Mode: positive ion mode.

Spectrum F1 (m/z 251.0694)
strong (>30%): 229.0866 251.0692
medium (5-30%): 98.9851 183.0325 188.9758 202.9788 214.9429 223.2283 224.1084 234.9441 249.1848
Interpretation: Tentative composition C14H12NaO3+. This ion alone may not settle the call. Elutes at 5.9 min.

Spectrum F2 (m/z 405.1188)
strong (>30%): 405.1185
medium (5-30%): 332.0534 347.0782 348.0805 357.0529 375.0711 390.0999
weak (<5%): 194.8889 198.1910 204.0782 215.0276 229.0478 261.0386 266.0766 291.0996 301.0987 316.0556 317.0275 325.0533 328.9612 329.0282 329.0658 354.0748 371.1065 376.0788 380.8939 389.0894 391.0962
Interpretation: Ion C20H21O9+, likely [M+H]+ of C20H20O9; structure open. Class: Flavonoids. Confidence 0.84. Elutes at 5.9 min.
Peaks:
229.0478 C13H9O4+
261.0386 C13H9O6+
291.0996 C19H15O3+
317.0275 C15H9O8+ (loss of C5H12O)
325.0533 C14H13O9+ (loss of C6H8)
329.0658 C17H13O7+ (loss of C3H8O2)
347.0782 C17H15O8+ (loss of C3H6O)
375.0711 C18H15O9+ (loss of C2H6)
389.0894 C19H17O9+ (loss of CH4)
405.1185 C20H21O9+ (precursor)
Possible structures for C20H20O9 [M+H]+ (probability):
5,4'-Dihydroxy-3,6,7,8,3'-pentamethoxyflavone, COc1cc(-c2oc3c(OC)c(OC)c(OC)c(O)c3c(=O)c2OC)ccc1O (14%)
5,3'-dihydroxy-3,6,7,8,4'-pentamethoxyflavone, COc1ccc(-c2oc3c(OC)c(OC)c(OC)c(O)c3c(=O)c2OC)cc1O (4%)
Apuleirin, COc1cc2oc(-c3cc(O)c(OC)c(OC)c3)c(OC)c(=O)c2c(OC)c1O (3%)
not listed (79%)

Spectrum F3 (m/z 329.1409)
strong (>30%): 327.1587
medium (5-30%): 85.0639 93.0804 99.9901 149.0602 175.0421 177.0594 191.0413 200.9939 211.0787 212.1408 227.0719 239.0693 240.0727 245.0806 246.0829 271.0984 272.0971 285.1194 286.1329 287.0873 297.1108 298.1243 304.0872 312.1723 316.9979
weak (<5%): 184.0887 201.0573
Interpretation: Ion formula C19H21O5+; adduct and structure open. This scan alone may not settle the call. Much of the strong signal is not assigned to this ion. Elutes at 5.9 min.

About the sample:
Species: Citrus sinensis
Acquired on: maXis 4G
Preparation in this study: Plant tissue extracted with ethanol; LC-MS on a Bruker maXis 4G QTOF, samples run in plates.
This injection: material: Budwood; strain: Hamlin; hlb disease rating: 1.5; genotype: rootstock: Swingle; health: Survivor
Dataset: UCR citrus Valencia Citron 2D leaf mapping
